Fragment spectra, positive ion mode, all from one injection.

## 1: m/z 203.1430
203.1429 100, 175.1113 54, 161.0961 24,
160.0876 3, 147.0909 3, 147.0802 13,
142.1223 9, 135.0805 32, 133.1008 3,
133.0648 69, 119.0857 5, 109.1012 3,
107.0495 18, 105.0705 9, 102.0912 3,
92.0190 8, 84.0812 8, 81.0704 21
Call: Mass differences fit C2H4 to 175.1113, C3H6 to 161.0961, C4H8 to 147.0802, C5H8 to 135.0805. Fragments with one fitting formula: 161.0961 C11H13O+, 135.0805 C9H11O+, 133.0648 C9H9O+, 119.0857 C9H11+, 107.0495 C7H7O+, 105.0705 C8H9+, 81.0704 C6H9+. No confident formula. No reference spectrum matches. Retention 2.4 min.

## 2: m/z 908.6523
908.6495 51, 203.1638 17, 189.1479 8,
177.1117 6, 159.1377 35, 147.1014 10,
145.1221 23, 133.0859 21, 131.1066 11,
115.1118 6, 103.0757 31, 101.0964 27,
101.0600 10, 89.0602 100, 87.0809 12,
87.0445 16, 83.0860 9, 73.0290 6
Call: Fragments with one fitting formula: 133.0859 C6H13O3+, 131.1066 C7H15O2+, 115.1118 C7H15O+, 103.0757 C5H11O2+, 101.0964 C6H13O+, 101.0600 C5H9O2+, 89.0602 C4H9O2+, 87.0809 C5H11O+, 87.0445 C4H7O2+, 83.0860 C6H11+, 73.0290 C3H5O2+. Possible markers: 133.0859 (polyethylene glycol unit), 89.0602 (polyethylene glycol unit). No confident formula. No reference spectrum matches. Retention 2.3 min.

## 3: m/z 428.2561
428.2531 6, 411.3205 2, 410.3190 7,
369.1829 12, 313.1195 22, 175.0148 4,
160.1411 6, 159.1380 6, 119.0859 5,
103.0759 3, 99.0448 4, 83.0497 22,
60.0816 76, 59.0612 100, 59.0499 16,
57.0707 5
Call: Mass differences fit C3H9N to 369.1829. Fragments with one fitting formula: 159.1380 C9H19O2+, 83.0497 C5H7O+. No confident formula. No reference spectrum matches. Retention 2.4 min.

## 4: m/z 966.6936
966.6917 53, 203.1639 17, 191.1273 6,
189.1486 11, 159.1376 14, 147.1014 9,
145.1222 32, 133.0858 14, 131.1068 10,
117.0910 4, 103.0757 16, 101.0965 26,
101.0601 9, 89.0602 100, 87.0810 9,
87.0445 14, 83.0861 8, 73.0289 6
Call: Fragments with one fitting formula: 133.0858 C6H13O3+, 131.1068 C7H15O2+, 103.0757 C5H11O2+, 101.0965 C6H13O+, 101.0601 C5H9O2+, 89.0602 C4H9O2+, 87.0810 C5H11O+, 87.0445 C4H7O2+, 83.0861 C6H11+, 73.0289 C3H5O2+. Possible markers: 89.0602 (polyethylene glycol unit). No confident formula. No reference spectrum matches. Retention 2.3 min.

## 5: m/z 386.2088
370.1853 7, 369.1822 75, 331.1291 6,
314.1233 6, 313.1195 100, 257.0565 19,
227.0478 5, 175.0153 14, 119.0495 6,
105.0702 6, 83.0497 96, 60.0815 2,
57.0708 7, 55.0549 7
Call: Ion formula probably C19H33NO5P+. Retention 2.4 min.

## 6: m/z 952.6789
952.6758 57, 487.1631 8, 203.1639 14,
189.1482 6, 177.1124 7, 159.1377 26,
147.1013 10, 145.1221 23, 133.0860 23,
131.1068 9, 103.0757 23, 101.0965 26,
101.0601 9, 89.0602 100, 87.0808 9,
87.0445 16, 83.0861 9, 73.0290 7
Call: Fragments with one fitting formula: 133.0860 C6H13O3+, 131.1068 C7H15O2+, 103.0757 C5H11O2+, 101.0965 C6H13O+, 101.0601 C5H9O2+, 89.0602 C4H9O2+, 87.0808 C5H11O+, 87.0445 C4H7O2+, 83.0861 C6H11+, 73.0290 C3H5O2+. Possible markers: 133.0860 (polyethylene glycol unit), 89.0602 (polyethylene glycol unit). No confident formula. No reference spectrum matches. Retention 2.2 min.

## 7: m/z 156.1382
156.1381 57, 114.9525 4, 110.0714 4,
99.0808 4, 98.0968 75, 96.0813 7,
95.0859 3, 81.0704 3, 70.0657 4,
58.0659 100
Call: Tentatively Triacetonamine, CC1(C)CC(=O)CC(C)(C)N1 (C9H17NO, [M+H]+). Retention 2.2 min.
Chance of each structure for C9H17NO [M+H]+: 0.66 Triacetonamine, CC1(C)CC(=O)CC(C)(C)N1 | 0.34 something else
Peak assignments: m/z 58.0659 C3H8N+ loss of C6H10O | m/z 70.0657 C4H8N+ loss of C5H10O | m/z 96.0813 C6H10N+ loss of C3H8O | m/z 98.0968 C6H12N+ loss of C3H6O | m/z 99.0808 C6H11O+ loss of C3H7N | m/z 156.1381 C9H18NO+ precursor

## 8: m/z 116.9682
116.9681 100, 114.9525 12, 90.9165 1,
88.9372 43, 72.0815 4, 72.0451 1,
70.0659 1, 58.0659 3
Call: Likely inorganic or metal-containing ion. Retention 2.3 min.

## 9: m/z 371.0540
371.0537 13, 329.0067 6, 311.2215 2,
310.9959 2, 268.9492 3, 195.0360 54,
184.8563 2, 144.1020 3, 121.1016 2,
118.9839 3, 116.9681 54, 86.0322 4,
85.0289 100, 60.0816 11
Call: Likely metal adduct ion. This scan alone may not settle the call. Retention 2.3 min.

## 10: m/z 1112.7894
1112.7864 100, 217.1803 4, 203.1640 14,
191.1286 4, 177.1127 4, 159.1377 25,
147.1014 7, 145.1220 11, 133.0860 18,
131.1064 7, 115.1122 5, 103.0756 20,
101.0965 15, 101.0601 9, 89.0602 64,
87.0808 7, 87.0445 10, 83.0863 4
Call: Fragments with one fitting formula: 133.0860 C6H13O3+, 115.1122 C7H15O+, 103.0756 C5H11O2+, 101.0965 C6H13O+, 101.0601 C5H9O2+, 89.0602 C4H9O2+, 87.0808 C5H11O+, 87.0445 C4H7O2+, 83.0863 C6H11+. Possible markers: 133.0860 (polyethylene glycol unit), 89.0602 (polyethylene glycol unit). No confident formula. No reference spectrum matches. Retention 2.3 min.

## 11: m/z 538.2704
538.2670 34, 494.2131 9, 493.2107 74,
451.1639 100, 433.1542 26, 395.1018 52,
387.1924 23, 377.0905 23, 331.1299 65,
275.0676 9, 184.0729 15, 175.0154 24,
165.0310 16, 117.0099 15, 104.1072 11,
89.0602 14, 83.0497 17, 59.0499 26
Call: Fragments with one fitting formula: 104.1072 C5H14NO+, 89.0602 C4H9O2+, 83.0497 C5H7O+. No confident formula. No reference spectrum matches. Retention 2.4 min.

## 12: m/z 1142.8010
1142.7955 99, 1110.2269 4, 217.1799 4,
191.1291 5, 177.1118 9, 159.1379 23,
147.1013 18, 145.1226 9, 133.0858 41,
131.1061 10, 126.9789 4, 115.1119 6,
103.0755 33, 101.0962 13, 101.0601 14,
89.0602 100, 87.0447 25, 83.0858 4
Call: Fragments with one fitting formula: 145.1226 C8H17O2+, 115.1119 C7H15O+, 103.0755 C5H11O2+, 101.0962 C6H13O+, 101.0601 C5H9O2+, 89.0602 C4H9O2+, 87.0447 C4H7O2+. Possible markers: 89.0602 (polyethylene glycol unit). No confident formula. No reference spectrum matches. Retention 2.3 min.

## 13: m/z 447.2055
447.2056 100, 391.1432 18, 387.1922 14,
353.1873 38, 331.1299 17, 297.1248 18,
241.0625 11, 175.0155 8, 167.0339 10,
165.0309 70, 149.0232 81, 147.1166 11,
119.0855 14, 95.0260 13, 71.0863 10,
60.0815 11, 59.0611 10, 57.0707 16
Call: Mass differences fit C4H8 to 391.1432. Fragments with one fitting formula: 119.0855 C9H11+, 71.0863 C5H11+. No confident formula. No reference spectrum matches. Retention 2.4 min.

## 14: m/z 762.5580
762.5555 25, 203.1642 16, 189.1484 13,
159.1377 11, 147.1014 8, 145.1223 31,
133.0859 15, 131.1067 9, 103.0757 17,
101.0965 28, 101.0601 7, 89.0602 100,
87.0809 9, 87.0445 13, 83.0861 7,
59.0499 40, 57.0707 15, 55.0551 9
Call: Ion formula probably C37H80NO14+. Likely class: Organooxygen compounds. Retention 2.2 min.
Peak assignments: m/z 55.0551 C4H7+ | m/z 57.0707 C4H9+ | m/z 59.0499 C3H7O+ | m/z 83.0861 C6H11+ | m/z 87.0445 C4H7O2+ | m/z 87.0809 C5H11O+ | m/z 89.0602 C4H9O2+ | m/z 101.0601 C5H9O2+ | m/z 101.0965 C6H13O+ | m/z 103.0757 C5H11O2+ | m/z 131.1067 C7H15O2+ | m/z 133.0859 C6H13O3+ | m/z 145.1223 C8H17O2+ | m/z 147.1014 C7H15O3+ | m/z 159.1377 C9H19O2+ | m/z 189.1484 C10H21O3+ | m/z 203.1642 C11H23O3+ | m/z 762.5555 C37H80NO14+ precursor

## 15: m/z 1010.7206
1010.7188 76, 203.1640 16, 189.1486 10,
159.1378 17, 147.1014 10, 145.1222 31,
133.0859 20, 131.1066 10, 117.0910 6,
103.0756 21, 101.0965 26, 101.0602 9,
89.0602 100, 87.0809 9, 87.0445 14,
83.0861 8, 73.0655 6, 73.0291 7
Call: Fragments with one fitting formula: 133.0859 C6H13O3+, 131.1066 C7H15O2+, 117.0910 C6H13O2+, 103.0756 C5H11O2+, 101.0965 C6H13O+, 101.0602 C5H9O2+, 89.0602 C4H9O2+, 87.0809 C5H11O+, 87.0445 C4H7O2+, 83.0861 C6H11+, 73.0655 C4H9O+, 73.0291 C3H5O2+. Possible markers: 133.0859 (polyethylene glycol unit), 89.0602 (polyethylene glycol unit). No confident formula. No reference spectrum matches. Retention 2.3 min.

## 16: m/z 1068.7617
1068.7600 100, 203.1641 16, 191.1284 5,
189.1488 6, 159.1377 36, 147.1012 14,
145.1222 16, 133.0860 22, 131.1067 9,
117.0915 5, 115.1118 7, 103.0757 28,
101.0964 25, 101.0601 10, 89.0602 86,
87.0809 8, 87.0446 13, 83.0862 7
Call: Fragments with one fitting formula: 133.0860 C6H13O3+, 131.1067 C7H15O2+, 117.0915 C6H13O2+, 115.1118 C7H15O+, 103.0757 C5H11O2+, 101.0964 C6H13O+, 101.0601 C5H9O2+, 89.0602 C4H9O2+, 87.0809 C5H11O+, 87.0446 C4H7O2+, 83.0862 C6H11+. Possible markers: 133.0860 (polyethylene glycol unit), 89.0602 (polyethylene glycol unit). No confident formula. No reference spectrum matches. Retention 2.4 min.

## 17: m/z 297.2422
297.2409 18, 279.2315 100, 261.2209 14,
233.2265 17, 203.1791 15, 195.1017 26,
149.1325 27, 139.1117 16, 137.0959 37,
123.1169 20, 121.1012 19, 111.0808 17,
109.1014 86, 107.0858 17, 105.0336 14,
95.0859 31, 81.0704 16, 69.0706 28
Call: The ion is C18H33O3+. Retention 2.4 min.
Peak assignments: m/z 69.0706 C5H9+ | m/z 81.0704 C6H9+ | m/z 95.0859 C7H11+ | m/z 105.0336 C7H5O+ loss of C11H28O2 | m/z 107.0858 C8H11+ loss of C10H22O3 | m/z 109.1014 C8H13+ loss of C10H20O3 | m/z 111.0808 C7H11O+ loss of C11H22O2 | m/z 121.1012 C9H13+ loss of C9H20O3 | m/z 123.1169 C9H15+ loss of C9H18O3 | m/z 137.0959 C9H13O+ loss of C9H20O2 | m/z 139.1117 C9H15O+ loss of C9H18O2 | m/z 149.1325 C11H17+ loss of C7H16O3 | m/z 203.1791 C15H23+ loss of C3H10O3 | m/z 233.2265 C17H29+ loss of CH2O2 + H2O | m/z 297.2409 C18H33O3+ precursor

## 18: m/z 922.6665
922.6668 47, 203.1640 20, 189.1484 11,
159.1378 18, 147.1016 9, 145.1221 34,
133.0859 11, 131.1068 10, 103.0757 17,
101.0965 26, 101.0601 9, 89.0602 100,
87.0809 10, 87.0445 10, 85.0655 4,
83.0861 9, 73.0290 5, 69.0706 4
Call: Ion formula probably C45H96NO17+. Retention 2.4 min.
Peak assignments: m/z 73.0290 C3H5O2+ | m/z 83.0861 C6H11+ | m/z 87.0445 C4H7O2+ | m/z 87.0809 C5H11O+ | m/z 89.0602 C4H9O2+ | m/z 101.0601 C5H9O2+ | m/z 101.0965 C6H13O+ | m/z 103.0757 C5H11O2+ | m/z 131.1068 C7H15O2+ | m/z 133.0859 C6H13O3+ | m/z 145.1221 C8H17O2+ | m/z 147.1016 C7H15O3+ | m/z 159.1378 C9H19O2+ | m/z 189.1484 C10H21O3+ | m/z 203.1640 C11H23O3+ | m/z 922.6668 C45H96NO17+ precursor

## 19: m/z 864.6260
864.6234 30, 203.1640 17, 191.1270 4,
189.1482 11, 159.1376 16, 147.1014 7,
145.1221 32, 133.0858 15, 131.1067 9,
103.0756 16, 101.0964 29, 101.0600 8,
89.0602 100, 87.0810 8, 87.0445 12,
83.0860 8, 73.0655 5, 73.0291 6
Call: Fragments with one fitting formula: 133.0858 C6H13O3+, 131.1067 C7H15O2+, 103.0756 C5H11O2+, 101.0964 C6H13O+, 101.0600 C5H9O2+, 89.0602 C4H9O2+, 87.0810 C5H11O+, 87.0445 C4H7O2+, 83.0860 C6H11+, 73.0291 C3H5O2+. Possible markers: 89.0602 (polyethylene glycol unit). No confident formula. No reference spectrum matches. Retention 2.3 min.

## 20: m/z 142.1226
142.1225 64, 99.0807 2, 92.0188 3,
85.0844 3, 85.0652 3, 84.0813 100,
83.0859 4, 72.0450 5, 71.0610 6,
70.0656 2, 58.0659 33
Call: Likely formula C8H15NO ([M+H]+, ion C8H16NO+). Retention 2.4 min.
Peak assignments: m/z 58.0659 C3H8N+ loss of C5H8O | m/z 72.0450 C3H6NO+ loss of C5H10 | m/z 84.0813 C5H10N+ loss of C3H6O | m/z 142.1225 C8H16NO+ precursor

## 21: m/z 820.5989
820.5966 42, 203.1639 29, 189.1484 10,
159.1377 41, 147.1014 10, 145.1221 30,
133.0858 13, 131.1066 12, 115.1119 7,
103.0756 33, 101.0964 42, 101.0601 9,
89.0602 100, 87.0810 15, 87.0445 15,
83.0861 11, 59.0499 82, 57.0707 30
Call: Ion formula probably C40H86NO15+. Retention 2.4 min.
Peak assignments: m/z 57.0707 C4H9+ | m/z 59.0499 C3H7O+ | m/z 83.0861 C6H11+ | m/z 87.0445 C4H7O2+ | m/z 87.0810 C5H11O+ | m/z 89.0602 C4H9O2+ | m/z 101.0601 C5H9O2+ | m/z 101.0964 C6H13O+ | m/z 103.0756 C5H11O2+ | m/z 115.1119 C7H15O+ | m/z 131.1066 C7H15O2+ | m/z 133.0858 C6H13O3+ | m/z 145.1221 C8H17O2+ | m/z 147.1014 C7H15O3+ | m/z 159.1377 C9H19O2+ | m/z 189.1484 C10H21O3+ | m/z 203.1639 C11H23O3+ | m/z 820.5966 C40H86NO15+ precursor

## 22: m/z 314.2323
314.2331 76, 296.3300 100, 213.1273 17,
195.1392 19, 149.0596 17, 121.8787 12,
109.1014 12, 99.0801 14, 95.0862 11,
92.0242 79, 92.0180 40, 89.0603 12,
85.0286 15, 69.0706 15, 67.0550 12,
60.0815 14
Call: Ion formula probably C17H32NO4+. This scan alone may not settle the call. Retention 2.3 min.

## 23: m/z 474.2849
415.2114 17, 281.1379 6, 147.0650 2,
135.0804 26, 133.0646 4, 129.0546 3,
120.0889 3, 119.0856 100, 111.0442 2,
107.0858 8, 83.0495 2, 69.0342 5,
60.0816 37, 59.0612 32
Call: Fragments with one fitting formula: 135.0804 C9H11O+, 119.0856 C9H11+, 107.0858 C8H11+. No confident formula. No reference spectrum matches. Retention 2.4 min.

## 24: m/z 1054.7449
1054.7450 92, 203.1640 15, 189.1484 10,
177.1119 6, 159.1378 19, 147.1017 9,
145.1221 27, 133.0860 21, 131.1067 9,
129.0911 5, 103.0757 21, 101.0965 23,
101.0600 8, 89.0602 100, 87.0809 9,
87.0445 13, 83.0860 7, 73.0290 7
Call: Fragments with one fitting formula: 147.1017 C7H15O3+, 133.0860 C6H13O3+, 131.1067 C7H15O2+, 129.0911 C7H13O2+, 103.0757 C5H11O2+, 101.0965 C6H13O+, 101.0600 C5H9O2+, 89.0602 C4H9O2+, 87.0809 C5H11O+, 87.0445 C4H7O2+, 83.0860 C6H11+, 73.0290 C3H5O2+. Possible markers: 133.0860 (polyethylene glycol unit), 89.0602 (polyethylene glycol unit). No confident formula. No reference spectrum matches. Retention 2.2 min.

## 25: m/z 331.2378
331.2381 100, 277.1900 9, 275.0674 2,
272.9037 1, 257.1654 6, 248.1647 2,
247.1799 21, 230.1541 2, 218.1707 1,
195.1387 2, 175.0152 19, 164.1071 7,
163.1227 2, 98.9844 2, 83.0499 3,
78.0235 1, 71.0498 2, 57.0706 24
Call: Likely formula C20H30N2O2 ([M+H]+, ion C20H31N2O2+). Retention 2.3 min.

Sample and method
Source: Homo sapiens
Mass spectrometer: Q-Exactive MS
Study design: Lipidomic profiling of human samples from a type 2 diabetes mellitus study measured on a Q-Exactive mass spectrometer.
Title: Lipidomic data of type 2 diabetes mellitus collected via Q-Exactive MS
